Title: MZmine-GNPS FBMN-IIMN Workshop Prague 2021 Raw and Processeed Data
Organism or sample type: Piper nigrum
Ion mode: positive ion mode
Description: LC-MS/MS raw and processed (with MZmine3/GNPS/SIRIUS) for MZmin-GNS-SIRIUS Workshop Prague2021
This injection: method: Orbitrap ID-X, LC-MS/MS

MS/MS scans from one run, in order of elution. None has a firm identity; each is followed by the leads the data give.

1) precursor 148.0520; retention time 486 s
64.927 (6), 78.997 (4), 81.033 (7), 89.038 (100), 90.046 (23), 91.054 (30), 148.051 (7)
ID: Fragments with one fitting formula: 91.054 C7H7+, 89.038 C7H5+, 81.033 C5H5O+. Commonly read as 91.054 (benzyl or tropylium), though other structures fit. No formula scored well. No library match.

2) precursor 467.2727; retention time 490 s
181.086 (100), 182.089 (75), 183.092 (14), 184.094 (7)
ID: Tentative formulas, best first: C22H40N2NaO7+ (score 0.31, explains 87%). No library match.

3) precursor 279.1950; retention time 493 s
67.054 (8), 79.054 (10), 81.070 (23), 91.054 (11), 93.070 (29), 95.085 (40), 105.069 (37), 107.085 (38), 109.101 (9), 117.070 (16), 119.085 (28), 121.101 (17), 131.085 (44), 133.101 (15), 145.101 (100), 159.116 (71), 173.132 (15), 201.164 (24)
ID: Tentative composition C17H27O3+. Confidence 0.63.
Peak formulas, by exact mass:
  67.054 = C5H7+
  79.054 = C6H7+
  81.070 = C6H9+
  91.054 = C7H7+
  93.070 = C7H9+
  95.085 = C7H11+
  105.069 = C8H9+
  107.085 = C8H11+
  109.101 = C8H13+
  117.070 = C9H9+
  119.085 = C9H11+
  121.101 = C9H13+
  131.085 = C10H11+
  133.101 = C10H13+
  145.101 = C11H13+
  159.116 = C12H15+
  173.132 = C13H17+
  201.164 = C15H21+

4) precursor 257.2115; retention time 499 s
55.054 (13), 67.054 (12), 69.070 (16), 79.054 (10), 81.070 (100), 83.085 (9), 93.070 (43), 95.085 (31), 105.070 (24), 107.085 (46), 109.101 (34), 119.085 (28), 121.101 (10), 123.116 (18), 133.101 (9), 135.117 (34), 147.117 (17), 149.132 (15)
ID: Likely formula C15H28O3 ([M+H]+, ion C15H29O3+). Likely class: Prenol lipids. Confidence 0.83.
Peak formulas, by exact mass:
  55.054 = C4H7+
  67.054 = C5H7+
  69.070 = C5H9+
  79.054 = C6H7+
  81.070 = C6H9+
  83.085 = C6H11+
  93.070 = C7H9+
  95.085 = C7H11+
  105.070 = C8H9+
  107.085 = C8H11+
  109.101 = C8H13+
  119.085 = C9H11+
  121.101 = C9H13+
  123.116 = C9H15+
  133.101 = C10H13+
  135.117 = C10H15+

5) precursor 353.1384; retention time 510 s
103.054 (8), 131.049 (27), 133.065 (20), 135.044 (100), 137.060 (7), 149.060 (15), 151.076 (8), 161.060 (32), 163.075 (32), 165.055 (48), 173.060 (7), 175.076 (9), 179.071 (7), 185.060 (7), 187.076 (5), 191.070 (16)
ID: Likely formula C21H24O7 ([M+H-2H2O]+, ion C21H21O5+). Confidence 0.70.
Structure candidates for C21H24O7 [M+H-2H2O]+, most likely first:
  20% COc1cc(CC(CO)C(CO)Cc2ccc3c(c2)OCO3)cc2c1OCO2
  80% other
Peak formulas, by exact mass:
  103.054 = C8H7+
  131.049 = C9H7O+
  133.065 = C9H9O+
  135.044 = C8H7O2+
  137.060 = C8H9O2+
  149.060 = C9H9O2+
  151.076 = C9H11O2+
  161.060 = C10H9O2+
  163.075 = C10H11O2+
  165.055 = C9H9O3+
  173.060 = C11H9O2+
  175.076 = C11H11O2+
  179.071 = C10H11O3+
  185.060 = C12H9O2+
  187.076 = C12H11O2+
  191.070 = C11H11O3+

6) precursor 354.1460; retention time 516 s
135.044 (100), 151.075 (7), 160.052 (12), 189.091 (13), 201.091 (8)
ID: Tentative formulas, best first: C16H21FN3O5+ (score 0.78, explains 100%); C19H20N3O4+ (score 0.14, explains 100%). Top candidate: [M+H]+ of C16H20FN3O5. Under C16H21FN3O5+: assigned ions: 201.091 C13H13O2+, 160.052 C5H7FN3O2+, 151.075 C9H11O2+, 135.044 C8H7O2+. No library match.

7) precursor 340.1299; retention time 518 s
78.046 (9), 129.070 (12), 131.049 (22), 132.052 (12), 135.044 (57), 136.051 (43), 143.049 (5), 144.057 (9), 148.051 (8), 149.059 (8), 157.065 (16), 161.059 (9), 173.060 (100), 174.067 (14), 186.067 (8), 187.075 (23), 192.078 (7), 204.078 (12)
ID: Tentative formulas, best first: C18H18N3O4+ (score 0.79, explains 100%). Top candidate: [M+H]+ of C18H17N3O4. Under C18H18N3O4+: fragment formulas: 187.075 C12H11O2+, 173.060 C11H9O2+, 161.059 C10H9O2+, 157.065 C11H9O+, 149.059 C9H9O2+, 143.049 C10H7O+, 135.044 C8H7O2+, 131.049 C9H7O+, 129.070 C10H9+. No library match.

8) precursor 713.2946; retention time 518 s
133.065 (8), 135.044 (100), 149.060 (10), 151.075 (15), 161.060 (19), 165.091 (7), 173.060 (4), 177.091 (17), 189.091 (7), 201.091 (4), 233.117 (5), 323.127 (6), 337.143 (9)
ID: Fragments with one fitting formula: 165.091 C10H13O2+, 151.075 C9H11O2+. Tentative formulas, best first: C41H45O11+ (score 0.21, explains 97%). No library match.

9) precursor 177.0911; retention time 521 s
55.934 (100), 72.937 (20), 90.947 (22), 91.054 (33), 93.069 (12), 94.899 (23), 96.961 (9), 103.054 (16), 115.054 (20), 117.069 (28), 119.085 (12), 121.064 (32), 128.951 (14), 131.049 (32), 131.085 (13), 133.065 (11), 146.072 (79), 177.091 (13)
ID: The ion is C11H13O2+. Confidence 1.00.
Peak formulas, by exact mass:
  91.054 = C7H7+
  93.069 = C7H9+
  103.054 = C8H7+
  115.054 = C9H7+
  117.069 = C9H9+
  119.085 = C9H11+
  121.064 = C8H9O+
  131.049 = C9H7O+
  131.085 = C10H11+
  133.065 = C9H9O+
  146.072 = C10H10O+•
  177.091 = C11H13O2+ (precursor)

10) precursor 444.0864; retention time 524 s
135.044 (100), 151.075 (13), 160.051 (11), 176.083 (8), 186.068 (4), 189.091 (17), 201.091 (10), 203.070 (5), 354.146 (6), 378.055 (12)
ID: Tentative formulas, best first: C20H18N3O7S+ (score 0.67, explains 89%). Under C20H18N3O7S+: fragments: 378.055 C19H12N3O4S+, 203.070 C12H11O3+, 201.091 C13H13O2+, 189.091 C12H13O2+, 151.075 C9H11O2+, 135.044 C8H7O2+. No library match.

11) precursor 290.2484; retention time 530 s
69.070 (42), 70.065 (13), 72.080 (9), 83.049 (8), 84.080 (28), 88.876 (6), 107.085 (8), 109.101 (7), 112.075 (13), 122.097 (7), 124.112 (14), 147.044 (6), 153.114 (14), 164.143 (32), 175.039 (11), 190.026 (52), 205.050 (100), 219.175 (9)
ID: Fragments with one fitting formula: 164.143 C11H18N+, 124.112 C8H14N+, 122.097 C8H12N+, 112.075 C6H10NO+, 109.101 C8H13+, 107.085 C8H11+, 84.080 C5H10N+, 83.049 C5H7O+, 72.080 C4H10N+, 70.065 C4H8N+, 69.070 C5H9+. Commonly read as 84.080 (lysine or pipecolate immonium), though other structures fit. No formula scored well. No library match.

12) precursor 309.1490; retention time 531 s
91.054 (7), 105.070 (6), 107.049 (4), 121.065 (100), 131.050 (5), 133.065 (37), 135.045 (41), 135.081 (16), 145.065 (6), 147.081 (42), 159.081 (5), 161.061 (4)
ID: Tentative composition C20H21O3+. This ion alone may not settle the call. Confidence 0.60.
Peak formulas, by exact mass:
  91.054 = C7H7+
  105.070 = C8H9+
  107.049 = C7H7O+
  121.065 = C8H9O+
  131.050 = C9H7O+
  133.065 = C9H9O+
  135.045 = C8H7O2+
  135.081 = C9H11O+

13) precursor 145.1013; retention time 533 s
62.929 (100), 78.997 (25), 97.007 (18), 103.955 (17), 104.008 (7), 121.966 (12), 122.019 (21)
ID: Tentative composition C11H13+. Possibly formed in the source. Some main peaks are unassigned, so the spectrum may be mixed.

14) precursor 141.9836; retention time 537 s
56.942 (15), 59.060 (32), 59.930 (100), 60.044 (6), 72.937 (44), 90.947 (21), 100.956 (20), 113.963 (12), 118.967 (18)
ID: Reads as inorganic or metal-containing ion. Confidence 0.80.

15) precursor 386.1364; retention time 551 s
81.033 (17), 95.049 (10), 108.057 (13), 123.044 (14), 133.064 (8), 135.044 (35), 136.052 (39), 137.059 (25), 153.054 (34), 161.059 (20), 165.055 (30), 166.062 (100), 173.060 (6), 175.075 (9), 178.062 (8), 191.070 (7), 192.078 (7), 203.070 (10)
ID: Fragments with one fitting formula: 153.054 C8H9O3+, 123.044 C7H7O2+, 95.049 C6H7O+, 81.033 C5H5O+. Tentative formulas, best first: C17H25NO7P+ (score 0.10, explains 100%). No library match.
